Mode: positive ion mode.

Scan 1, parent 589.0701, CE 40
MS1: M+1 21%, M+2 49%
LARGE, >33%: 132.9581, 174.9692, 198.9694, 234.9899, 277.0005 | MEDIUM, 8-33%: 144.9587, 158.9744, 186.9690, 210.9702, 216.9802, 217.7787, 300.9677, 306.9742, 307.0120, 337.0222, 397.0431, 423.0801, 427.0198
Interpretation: Neutral losses: C6H10O5 to 427.0198. RT 2.1 min.

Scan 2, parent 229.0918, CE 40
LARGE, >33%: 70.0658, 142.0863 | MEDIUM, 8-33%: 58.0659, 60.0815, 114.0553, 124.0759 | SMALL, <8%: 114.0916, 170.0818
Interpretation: Low-mass fragments fit 114.0553 C5H8NO2+, 70.0658 C4H8N+. The spectrum may be mixed. RT 2.1 min.

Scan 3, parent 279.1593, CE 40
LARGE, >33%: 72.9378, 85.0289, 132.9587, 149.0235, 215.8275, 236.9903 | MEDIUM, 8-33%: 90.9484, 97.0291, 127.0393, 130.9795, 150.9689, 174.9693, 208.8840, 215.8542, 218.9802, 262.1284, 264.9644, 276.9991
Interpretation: Low-mass fragments fit 127.0393 C6H7O3+, 97.0291 C5H5O2+, 85.0289 C4H5O2+. The spectrum may be mixed. RT 2.1 min.

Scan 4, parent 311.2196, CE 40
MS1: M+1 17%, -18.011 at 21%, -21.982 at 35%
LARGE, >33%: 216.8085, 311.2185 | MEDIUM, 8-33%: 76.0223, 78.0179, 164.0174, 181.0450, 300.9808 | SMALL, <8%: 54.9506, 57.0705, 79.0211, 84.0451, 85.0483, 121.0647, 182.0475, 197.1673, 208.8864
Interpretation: Low-mass fragments fit 84.0451 C4H6NO+, 57.0705 C4H9+. RT 2.1 min.

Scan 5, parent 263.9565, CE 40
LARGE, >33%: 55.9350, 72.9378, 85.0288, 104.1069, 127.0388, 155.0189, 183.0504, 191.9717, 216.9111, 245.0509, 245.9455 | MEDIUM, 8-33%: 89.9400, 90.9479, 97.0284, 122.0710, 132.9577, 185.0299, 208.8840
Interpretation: Likely inorganic or metal-containing ion. A better scan would help confirm this. The spectrum may be mixed. RT 2.1 min.

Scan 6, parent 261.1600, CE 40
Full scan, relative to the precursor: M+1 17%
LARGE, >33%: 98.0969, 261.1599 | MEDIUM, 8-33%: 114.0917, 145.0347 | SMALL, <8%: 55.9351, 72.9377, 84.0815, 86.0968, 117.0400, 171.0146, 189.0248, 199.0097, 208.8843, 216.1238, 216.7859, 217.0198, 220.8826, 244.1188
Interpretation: Low-mass fragments fit 114.0917 C6H12NO+, 98.0969 C6H12N+, 86.0968 C5H12N+, 84.0815 C5H10N+. Candidate ion formulas, none certain: C15H21N2O2+, score 0.24. RT 2.1 min.

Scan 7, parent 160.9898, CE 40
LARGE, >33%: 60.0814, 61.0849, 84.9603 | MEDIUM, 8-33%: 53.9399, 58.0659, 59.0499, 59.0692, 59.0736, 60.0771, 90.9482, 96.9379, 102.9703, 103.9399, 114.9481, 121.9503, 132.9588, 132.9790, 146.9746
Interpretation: Unknown. The spectrum may be mixed. RT 2.1 min.

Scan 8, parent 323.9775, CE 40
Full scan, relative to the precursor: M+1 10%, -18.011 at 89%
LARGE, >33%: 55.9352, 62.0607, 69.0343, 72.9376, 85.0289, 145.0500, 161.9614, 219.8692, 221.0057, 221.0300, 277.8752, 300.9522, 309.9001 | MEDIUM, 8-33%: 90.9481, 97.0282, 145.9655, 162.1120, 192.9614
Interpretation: Likely inorganic or metal-containing ion. A better scan would help confirm this. RT 2.1 min.

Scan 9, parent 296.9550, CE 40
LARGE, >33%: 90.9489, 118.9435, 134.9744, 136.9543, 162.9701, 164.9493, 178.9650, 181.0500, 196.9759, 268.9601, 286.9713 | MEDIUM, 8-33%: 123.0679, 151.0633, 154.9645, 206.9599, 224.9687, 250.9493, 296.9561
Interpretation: Likely inorganic or metal-containing ion. RT 2.1 min.

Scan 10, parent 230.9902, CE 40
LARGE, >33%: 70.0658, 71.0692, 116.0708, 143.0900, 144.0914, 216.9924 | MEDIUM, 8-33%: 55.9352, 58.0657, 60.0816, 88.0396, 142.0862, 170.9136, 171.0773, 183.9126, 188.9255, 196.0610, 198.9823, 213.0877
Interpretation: No confident match or formula. The spectrum may be mixed. RT 2.1 min.

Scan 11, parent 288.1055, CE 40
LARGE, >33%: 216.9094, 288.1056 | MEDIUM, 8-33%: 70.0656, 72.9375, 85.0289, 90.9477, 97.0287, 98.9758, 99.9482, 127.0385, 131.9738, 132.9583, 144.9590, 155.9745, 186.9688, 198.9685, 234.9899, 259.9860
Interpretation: Best ion formula, uncertain: C10H19NNaO7+. Another ion of the same compound would help confirm this. The spectrum may be mixed. RT 2.1 min.

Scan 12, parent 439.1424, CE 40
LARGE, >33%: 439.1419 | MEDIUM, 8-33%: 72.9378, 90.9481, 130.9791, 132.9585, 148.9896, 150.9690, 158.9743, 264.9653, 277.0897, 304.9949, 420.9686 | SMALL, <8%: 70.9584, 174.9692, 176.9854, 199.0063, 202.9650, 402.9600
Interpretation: Reads as iron adduct ion (FeC15H33N3O6S+). The spectrum may be mixed. RT 2.1 min.

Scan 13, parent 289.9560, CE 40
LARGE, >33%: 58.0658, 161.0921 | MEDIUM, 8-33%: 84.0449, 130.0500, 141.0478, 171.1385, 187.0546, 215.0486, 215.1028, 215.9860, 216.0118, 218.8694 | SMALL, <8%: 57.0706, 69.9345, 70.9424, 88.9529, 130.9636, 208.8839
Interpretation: Low-mass fragments fit 84.0449 C4H6NO+, 58.0658 C3H8N+, 57.0706 C4H9+. The spectrum may be mixed. RT 2.1 min.

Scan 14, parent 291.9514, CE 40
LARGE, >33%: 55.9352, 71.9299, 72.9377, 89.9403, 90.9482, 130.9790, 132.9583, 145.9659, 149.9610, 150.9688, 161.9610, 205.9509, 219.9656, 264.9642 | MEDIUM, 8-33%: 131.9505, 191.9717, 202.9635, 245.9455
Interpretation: Likely inorganic or metal-containing ion. RT 2.1 min.

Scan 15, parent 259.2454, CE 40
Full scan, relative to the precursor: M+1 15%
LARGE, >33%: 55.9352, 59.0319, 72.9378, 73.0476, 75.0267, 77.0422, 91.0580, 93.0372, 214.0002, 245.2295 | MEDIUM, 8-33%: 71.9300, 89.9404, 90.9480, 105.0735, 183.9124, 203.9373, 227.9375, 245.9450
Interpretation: Unassigned. RT 2.1 min.

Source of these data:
Organism or sample type: Triticum aestivum
Acquired on: Thermo Q Exactive HF-X Orbitrap
Strain: Zhengmai 7698
Method: positive polarity, C18
Extract: 80% methanol
Material: grain
This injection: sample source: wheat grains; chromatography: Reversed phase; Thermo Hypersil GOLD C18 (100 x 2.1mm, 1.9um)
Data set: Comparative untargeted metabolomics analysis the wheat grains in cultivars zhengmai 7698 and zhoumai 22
